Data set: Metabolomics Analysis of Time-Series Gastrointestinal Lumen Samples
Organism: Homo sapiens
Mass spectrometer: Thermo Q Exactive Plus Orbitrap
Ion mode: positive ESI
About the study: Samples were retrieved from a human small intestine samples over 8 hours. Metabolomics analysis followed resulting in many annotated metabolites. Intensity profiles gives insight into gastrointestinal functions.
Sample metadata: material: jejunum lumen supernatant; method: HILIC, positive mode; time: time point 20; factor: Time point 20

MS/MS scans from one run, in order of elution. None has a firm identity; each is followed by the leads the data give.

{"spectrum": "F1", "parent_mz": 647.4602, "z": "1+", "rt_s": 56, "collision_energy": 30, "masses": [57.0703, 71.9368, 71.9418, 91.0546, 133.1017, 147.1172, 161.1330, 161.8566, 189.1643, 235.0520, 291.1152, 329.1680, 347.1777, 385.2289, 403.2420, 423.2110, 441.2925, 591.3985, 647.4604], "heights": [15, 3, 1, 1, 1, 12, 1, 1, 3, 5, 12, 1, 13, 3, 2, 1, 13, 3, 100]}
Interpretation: Tentatively Irgafos 168, CC(C)(C)c1ccc(OP(Oc2ccc(C(C)(C)C)cc2C(C)(C)C)Oc2ccc(C(C)(C)C)cc2C(C)(C)C)c(C(C)(C)C)c1 (C42H63O3P, [M+H]+). Likely class: Benzene and substituted derivatives. (p = 0.61).
Possible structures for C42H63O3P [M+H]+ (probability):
  Irgafos 168, CC(C)(C)c1ccc(OP(Oc2ccc(C(C)(C)C)cc2C(C)(C)C)Oc2ccc(C(C)(C)C)cc2C(C)(C)C)c(C(C)(C)C)c1 0.61
  tris(3,5-ditert-butylphenyl) phosphite, CC(C)(C)c1cc(OP(Oc2cc(C(C)(C)C)cc(C(C)(C)C)c2)Oc2cc(C(C)(C)C)cc(C(C)(C)C)c2)cc(C(C)(C)C)c1 0.04
  something else 0.35
Peaks:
  647.4604 = C42H64O3P+ precursor
  591.3985 = C38H56O3P+ loss of C4H8
  403.2420 = C24H36O3P+
  347.1777 = C20H28O3P+
  291.1152 = C16H20O3P+
  235.0520 = C12H12O3P+
  189.1643 = C14H21+
  161.1330 = C12H17+
  147.1172 = C11H15+
  133.1017 = C10H13+
  91.0546 = C7H7+
  57.0703 = C4H9+

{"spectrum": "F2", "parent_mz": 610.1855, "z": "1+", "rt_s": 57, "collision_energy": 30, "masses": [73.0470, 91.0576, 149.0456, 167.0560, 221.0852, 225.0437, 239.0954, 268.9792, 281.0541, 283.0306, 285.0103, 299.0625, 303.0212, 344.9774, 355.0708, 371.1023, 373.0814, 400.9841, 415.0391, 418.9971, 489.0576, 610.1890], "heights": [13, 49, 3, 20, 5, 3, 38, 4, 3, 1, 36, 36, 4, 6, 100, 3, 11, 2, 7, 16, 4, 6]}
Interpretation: Likely siloxane background ion. (p = 0.95)

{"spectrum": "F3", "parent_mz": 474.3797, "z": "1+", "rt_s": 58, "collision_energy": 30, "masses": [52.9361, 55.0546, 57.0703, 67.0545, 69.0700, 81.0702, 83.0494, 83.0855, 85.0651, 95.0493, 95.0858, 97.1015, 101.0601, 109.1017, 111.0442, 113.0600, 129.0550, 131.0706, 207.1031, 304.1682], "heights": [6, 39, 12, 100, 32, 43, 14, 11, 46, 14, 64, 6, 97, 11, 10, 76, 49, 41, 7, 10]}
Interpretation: Ranked ion formulas (unconfirmed): C26H52NO6+, score 0.84. Assuming C26H52NO6+: assigned ions: 207.1031 C12H15O3+, 131.0706 C6H11O3+, 129.0550 C6H9O3+, 113.0600 C6H9O2+, 111.0442 C6H7O2+, 109.1017 C8H13+, 101.0601 C5H9O2+, 97.1015 C7H13+, 95.0858 C7H11+, 95.0493 C6H7O+, 85.0651 C5H9O+, 83.0855 C6H11+, 83.0494 C5H7O+, 81.0702 C6H9+, 69.0700 C5H9+, 67.0545 C5H7+, 57.0703 C4H9+, 55.0546 C4H7+. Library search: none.

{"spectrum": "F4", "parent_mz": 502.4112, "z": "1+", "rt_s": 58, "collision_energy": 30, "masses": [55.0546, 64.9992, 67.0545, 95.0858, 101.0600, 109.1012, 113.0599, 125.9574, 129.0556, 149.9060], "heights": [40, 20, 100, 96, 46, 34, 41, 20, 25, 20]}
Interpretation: Ranked ion formulas (unconfirmed): C28H56NO6+, score 0.86. Assuming C28H56NO6+: main product ions: 129.0556 C6H9O3+, 113.0599 C6H9O2+, 109.1012 C8H13+, 101.0600 C5H9O2+, 95.0858 C7H11+, 67.0545 C5H7+, 55.0546 C4H7+. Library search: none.

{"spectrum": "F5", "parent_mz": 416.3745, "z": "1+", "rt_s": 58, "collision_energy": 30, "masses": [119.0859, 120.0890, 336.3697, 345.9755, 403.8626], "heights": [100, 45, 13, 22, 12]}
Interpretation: Best ion formula, uncertain: C24H50NO4+. (p = 0.52).
Peaks:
  119.0859 = C9H11+

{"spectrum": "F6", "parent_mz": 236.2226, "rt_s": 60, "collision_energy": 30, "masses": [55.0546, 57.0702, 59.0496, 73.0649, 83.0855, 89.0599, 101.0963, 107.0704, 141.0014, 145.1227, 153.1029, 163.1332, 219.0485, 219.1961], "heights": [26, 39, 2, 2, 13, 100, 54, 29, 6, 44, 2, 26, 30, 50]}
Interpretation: Likely 1-[2-(2-butoxyethoxy)ethoxy]butane, CCCCOCCOCCOCCCC (C12H26O3, [M+NH4]+). Likely class: Organooxygen compounds. (p = 0.79).
Possible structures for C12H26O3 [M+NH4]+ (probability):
  1-[2-(2-butoxyethoxy)ethoxy]butane, CCCCOCCOCCOCCCC 0.79
  something else 0.21
Peaks:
  219.1961 = C12H27O3+ loss of NH3
  163.1332 = C8H19O3+ loss of C4H11N
  107.0704 = C4H11O3+
  101.0963 = C6H13O+
  83.0855 = C6H11+
  57.0702 = C4H9+
  55.0546 = C4H7+

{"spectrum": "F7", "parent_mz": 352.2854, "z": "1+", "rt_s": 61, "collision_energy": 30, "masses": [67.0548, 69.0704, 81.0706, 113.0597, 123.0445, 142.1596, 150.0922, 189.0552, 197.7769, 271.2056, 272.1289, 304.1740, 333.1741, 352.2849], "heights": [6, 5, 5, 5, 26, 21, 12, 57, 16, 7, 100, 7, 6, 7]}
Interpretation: Ion formula C21H38NO3+; adduct and structure open. A better scan would help confirm this.

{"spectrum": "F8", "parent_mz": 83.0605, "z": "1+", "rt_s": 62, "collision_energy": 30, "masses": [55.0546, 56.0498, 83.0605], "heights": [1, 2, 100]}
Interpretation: Ion C4H7N2+, likely [M+H]+ of C4H6N2; structure open. (p = 0.93).
Possible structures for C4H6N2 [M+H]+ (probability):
  Fomepizole, Cc1cn[nH]c1 0.35
  4-methylimidazole, Cc1cnc[nH]1 0.05
  N-methylpyrazole, Cn1cccn1 0.04
  5-methyl-1H-pyrazole, Cc1ccn[nH]1 0.03
  1-Methylimidazole, Cn1ccnc1 0.03
  something else 0.50
Peaks:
  83.0605 = C4H7N2+ precursor
  56.0498 = C3H6N+ loss of HCN

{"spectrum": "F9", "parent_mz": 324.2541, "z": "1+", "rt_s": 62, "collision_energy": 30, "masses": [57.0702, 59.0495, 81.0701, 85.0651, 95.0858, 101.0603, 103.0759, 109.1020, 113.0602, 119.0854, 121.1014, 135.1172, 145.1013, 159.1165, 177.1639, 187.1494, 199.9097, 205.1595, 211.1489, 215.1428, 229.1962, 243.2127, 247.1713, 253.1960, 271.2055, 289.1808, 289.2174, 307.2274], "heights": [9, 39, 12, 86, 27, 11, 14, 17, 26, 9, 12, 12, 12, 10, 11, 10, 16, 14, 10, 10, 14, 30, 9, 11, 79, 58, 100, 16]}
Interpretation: Ion C19H34NO3+, likely [M+NH4]+ of C19H30O3; structure open. A better scan would help confirm this. (p = 0.88).
Possible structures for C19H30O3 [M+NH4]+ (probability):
  Oxandrolone, CC12COC(=O)CC1CCC1C2CCC2(C)C1CCC2(C)O 0.12
  CC12CCC(=O)OC1CCC1C2CCC2(C)C1CCC2(C)O 0.08
  something else 0.80
Peaks:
  307.2274 = C19H31O3+ loss of NH3
  289.2174 = C19H29O2+ loss of H2O + NH3
  271.2055 = C19H27O+ loss of 2 H2O + NH3
  253.1960 = C19H25+ loss of H9NO3
  229.1962 = C17H25+ loss of C2H9NO3
  211.1489 = C16H19+
  205.1595 = C14H21O+
  177.1639 = C13H21+
  159.1165 = C12H15+
  145.1013 = C11H13+
  135.1172 = C10H15+
  121.1014 = C9H13+
  119.0854 = C9H11+
  113.0602 = C6H9O2+
  109.1020 = C8H13+
  103.0759 = C5H11O2+
  101.0603 = C5H9O2+
  95.0858 = C7H11+
  85.0651 = C5H9O+
  81.0701 = C6H9+
  59.0495 = C3H7O+
  57.0702 = C4H9+

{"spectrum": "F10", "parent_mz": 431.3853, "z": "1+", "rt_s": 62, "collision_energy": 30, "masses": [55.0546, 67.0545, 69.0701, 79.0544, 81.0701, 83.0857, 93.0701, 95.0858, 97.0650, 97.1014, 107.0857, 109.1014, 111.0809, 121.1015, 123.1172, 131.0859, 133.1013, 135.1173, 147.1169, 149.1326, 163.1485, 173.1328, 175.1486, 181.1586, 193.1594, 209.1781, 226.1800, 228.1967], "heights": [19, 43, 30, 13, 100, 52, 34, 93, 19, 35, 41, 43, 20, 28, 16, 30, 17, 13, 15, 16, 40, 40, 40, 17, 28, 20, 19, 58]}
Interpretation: Best ion formula, uncertain: C24H51N2O4+. A better scan would help confirm this. (p = 0.78).
Peaks:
  228.1967 = C13H26NO2+
  226.1800 = C13H24NO2+
  193.1594 = C13H21O+
  181.1586 = C12H21O+
  175.1486 = C13H19+
  173.1328 = C13H17+
  163.1485 = C12H19+
  149.1326 = C11H17+
  147.1169 = C11H15+
  135.1173 = C10H15+
  133.1013 = C10H13+
  131.0859 = C10H11+
  123.1172 = C9H15+
  121.1015 = C9H13+
  111.0809 = C7H11O+
  109.1014 = C8H13+
  107.0857 = C8H11+
  97.1014 = C7H13+
  97.0650 = C6H9O+
  95.0858 = C7H11+
  93.0701 = C7H9+
  83.0857 = C6H11+
  81.0701 = C6H9+
  79.0544 = C6H7+
  69.0701 = C5H9+
  67.0545 = C5H7+
  55.0546 = C4H7+

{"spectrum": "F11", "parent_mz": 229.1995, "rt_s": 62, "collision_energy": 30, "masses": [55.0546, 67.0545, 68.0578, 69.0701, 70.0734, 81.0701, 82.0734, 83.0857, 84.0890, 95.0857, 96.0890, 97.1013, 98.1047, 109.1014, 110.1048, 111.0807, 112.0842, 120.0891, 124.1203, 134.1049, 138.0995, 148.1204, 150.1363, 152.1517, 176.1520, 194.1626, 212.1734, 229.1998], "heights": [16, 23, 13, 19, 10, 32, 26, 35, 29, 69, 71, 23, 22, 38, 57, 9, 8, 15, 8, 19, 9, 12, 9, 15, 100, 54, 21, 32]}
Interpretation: Ion formula C13H26NO2+; adduct and structure open. What was isolated is the M+1 isotope of that ion.

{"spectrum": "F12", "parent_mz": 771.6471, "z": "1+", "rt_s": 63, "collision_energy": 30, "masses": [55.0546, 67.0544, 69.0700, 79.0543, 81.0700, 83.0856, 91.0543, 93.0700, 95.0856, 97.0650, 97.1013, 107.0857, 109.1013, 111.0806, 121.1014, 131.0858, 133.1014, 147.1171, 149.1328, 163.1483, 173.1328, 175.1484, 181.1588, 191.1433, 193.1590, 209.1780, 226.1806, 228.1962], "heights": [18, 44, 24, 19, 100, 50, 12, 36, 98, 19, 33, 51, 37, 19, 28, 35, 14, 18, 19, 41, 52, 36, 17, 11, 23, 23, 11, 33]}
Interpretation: By mass alone: 173.1328 C13H17+, 163.1483 C12H19+, 149.1328 C11H17+, 147.1171 C11H15+, 133.1014 C10H13+, 131.0858 C10H11+, 121.1014 C9H13+, 111.0806 C7H11O+, 109.1013 C8H13+, 107.0857 C8H11+, 97.1013 C7H13+, 97.0650 C6H9O+, 95.0856 C7H11+, 93.0700 C7H9+, 91.0543 C7H7+, 83.0856 C6H11+, 81.0700 C6H9+, 79.0543 C6H7+, 69.0700 C5H9+, 67.0544 C5H7+, 55.0546 C4H7+. No confident formula. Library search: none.

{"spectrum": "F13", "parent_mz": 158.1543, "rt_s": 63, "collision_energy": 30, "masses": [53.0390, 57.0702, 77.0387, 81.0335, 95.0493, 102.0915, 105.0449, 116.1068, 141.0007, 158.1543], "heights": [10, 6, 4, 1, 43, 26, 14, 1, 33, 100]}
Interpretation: Ion C9H20NO+, likely [M+H]+ of C9H19NO; structure open.

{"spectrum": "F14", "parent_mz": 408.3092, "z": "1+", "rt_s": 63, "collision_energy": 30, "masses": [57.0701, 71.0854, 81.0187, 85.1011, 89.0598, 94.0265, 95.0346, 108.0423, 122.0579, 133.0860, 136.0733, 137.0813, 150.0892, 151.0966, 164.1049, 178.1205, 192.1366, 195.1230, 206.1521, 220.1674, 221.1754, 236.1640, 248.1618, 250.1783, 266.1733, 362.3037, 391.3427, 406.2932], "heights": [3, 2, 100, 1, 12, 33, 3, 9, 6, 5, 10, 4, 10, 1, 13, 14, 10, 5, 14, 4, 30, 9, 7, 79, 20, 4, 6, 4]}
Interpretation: By mass alone: 133.0860 C6H13O3+, 89.0598 C4H9O2+. Ranked ion formulas (unconfirmed): C22H43NNaO4+, score 0.45. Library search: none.

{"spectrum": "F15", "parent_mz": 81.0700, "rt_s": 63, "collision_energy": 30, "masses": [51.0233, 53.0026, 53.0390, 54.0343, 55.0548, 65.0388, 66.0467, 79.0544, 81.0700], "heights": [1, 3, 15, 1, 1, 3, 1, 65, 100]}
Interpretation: Ion formula C6H9+; adduct and structure open.

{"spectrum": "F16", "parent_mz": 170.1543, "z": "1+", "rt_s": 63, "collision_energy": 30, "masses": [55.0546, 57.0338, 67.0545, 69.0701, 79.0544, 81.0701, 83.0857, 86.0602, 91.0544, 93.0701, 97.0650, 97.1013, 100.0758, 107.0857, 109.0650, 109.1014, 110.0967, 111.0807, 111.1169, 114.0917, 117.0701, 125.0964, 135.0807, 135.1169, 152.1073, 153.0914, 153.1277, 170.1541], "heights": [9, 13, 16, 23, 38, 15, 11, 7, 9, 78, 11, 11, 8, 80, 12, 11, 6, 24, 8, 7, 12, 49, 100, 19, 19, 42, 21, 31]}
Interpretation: Ion formula C10H20NO+; adduct and structure open. (p = 0.94) The spectrum may be mixed.
Peaks:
  170.1541 = C10H20NO+ precursor
  153.1277 = C10H17O+ loss of NH3
  135.1169 = C10H15+ loss of H2O + NH3
  125.0964 = C8H13O+ loss of C2H7N
  114.0917 = C6H12NO+ loss of C4H8
  111.1169 = C8H15+ loss of C2H5NO
  111.0807 = C7H11O+ loss of C3H9N
  110.0967 = C7H12N+ loss of C3H8O
  109.1014 = C8H13+ loss of C2H7NO
  107.0857 = C8H11+ loss of C2H9NO
  100.0758 = C5H10NO+ loss of C5H10
  97.1013 = C7H13+ loss of C3H7NO
  97.0650 = C6H9O+ loss of C4H11N
  93.0701 = C7H9+ loss of C3H11NO
  91.0544 = C7H7+ loss of C3H13NO
  86.0602 = C4H8NO+ loss of C6H12
  83.0857 = C6H11+ loss of C4H9NO
  81.0701 = C6H9+ loss of C4H11NO
  79.0544 = C6H7+ loss of C4H13NO
  69.0701 = C5H9+
  67.0545 = C5H7+
  57.0338 = C3H5O+
  55.0546 = C4H7+

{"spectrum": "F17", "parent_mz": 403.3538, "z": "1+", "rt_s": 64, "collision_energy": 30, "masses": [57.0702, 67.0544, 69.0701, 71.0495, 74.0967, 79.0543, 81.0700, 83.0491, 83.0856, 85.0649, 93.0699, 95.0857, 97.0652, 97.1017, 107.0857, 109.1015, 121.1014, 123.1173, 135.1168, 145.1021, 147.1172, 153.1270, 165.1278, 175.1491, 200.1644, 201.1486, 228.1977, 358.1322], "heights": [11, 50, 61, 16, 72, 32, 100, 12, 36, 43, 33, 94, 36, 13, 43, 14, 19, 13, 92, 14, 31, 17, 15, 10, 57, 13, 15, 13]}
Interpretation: Ranked ion formulas (unconfirmed): C22H47N2O4+, score 0.70. Assuming C22H47N2O4+: main product ions: 201.1486 C11H21O3+, 200.1644 C11H22NO2+, 175.1491 C13H19+, 165.1278 C11H17O+, 153.1270 C10H17O+, 147.1172 C11H15+, 145.1021 C11H13+, 135.1168 C10H15+, 123.1173 C9H15+, 121.1014 C9H13+, 109.1015 C8H13+, 107.0857 C8H11+, 97.1017 C7H13+, 97.0652 C6H9O+, 95.0857 C7H11+, 93.0699 C7H9+, 85.0649 C5H9O+, 83.0856 C6H11+, 83.0491 C5H7O+, 81.0700 C6H9+, 79.0543 C6H7+, 74.0967 C4H12N+, 71.0495 C4H7O+, 69.0701 C5H9+, 67.0544 C5H7+, 57.0702 C4H9+. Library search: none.

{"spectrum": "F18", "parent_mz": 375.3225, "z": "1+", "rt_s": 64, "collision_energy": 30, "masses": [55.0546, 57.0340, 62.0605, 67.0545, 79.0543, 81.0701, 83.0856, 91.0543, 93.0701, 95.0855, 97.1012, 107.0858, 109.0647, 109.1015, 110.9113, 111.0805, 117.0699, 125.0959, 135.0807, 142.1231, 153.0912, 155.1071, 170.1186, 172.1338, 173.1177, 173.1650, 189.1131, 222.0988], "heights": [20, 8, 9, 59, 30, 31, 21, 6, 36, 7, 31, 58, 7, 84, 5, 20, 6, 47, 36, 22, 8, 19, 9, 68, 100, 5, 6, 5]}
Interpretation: Ranked ion formulas (unconfirmed): C20H43N2O4+, score 0.76. Assuming C20H43N2O4+: main product ions: 189.1131 C9H17O4+, 173.1650 C9H21N2O+, 173.1177 C9H17O3+, 172.1338 C9H18NO2+, 170.1186 C9H16NO2+, 155.1071 C9H15O2+, 153.0912 C9H13O2+, 142.1231 C8H16NO+, 135.0807 C9H11O+, 125.0959 C8H13O+, 117.0699 C9H9+, 111.0805 C7H11O+, 109.1015 C8H13+, 109.0647 C7H9O+, 107.0858 C8H11+, 97.1012 C7H13+, 95.0855 C7H11+, 93.0701 C7H9+, 91.0543 C7H7+, 83.0856 C6H11+, 81.0701 C6H9+, 79.0543 C6H7+, 67.0545 C5H7+, 62.0605 C2H8NO+, 57.0340 C3H5O+, 55.0546 C4H7+. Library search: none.

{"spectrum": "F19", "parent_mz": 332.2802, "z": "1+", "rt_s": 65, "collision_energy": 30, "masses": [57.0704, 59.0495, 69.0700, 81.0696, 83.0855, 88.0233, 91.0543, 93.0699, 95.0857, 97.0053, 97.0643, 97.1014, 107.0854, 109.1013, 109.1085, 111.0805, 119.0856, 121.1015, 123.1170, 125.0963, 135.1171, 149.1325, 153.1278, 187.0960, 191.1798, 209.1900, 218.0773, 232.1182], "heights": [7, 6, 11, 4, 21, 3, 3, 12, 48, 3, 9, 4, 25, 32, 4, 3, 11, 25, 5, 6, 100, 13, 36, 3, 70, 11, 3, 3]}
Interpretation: Ion C18H38NO4+, likely [M+NH4]+ of C18H34O4; structure open. (p = 0.89).
Possible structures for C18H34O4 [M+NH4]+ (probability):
  CC(C)CC(C)(C#CC(C)(CC(C)C)OCCO)OCCO 0.29
  something else 0.71
Peaks:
  153.1278 = C10H17O+
  149.1325 = C11H17+
  135.1171 = C10H15+
  125.0963 = C8H13O+
  123.1170 = C9H15+
  121.1015 = C9H13+
  119.0856 = C9H11+
  109.1013 = C8H13+
  107.0854 = C8H11+
  97.0643 = C6H9O+
  95.0857 = C7H11+
  93.0699 = C7H9+
  83.0855 = C6H11+
  81.0696 = C6H9+
  69.0700 = C5H9+
  59.0495 = C3H7O+
  57.0704 = C4H9+
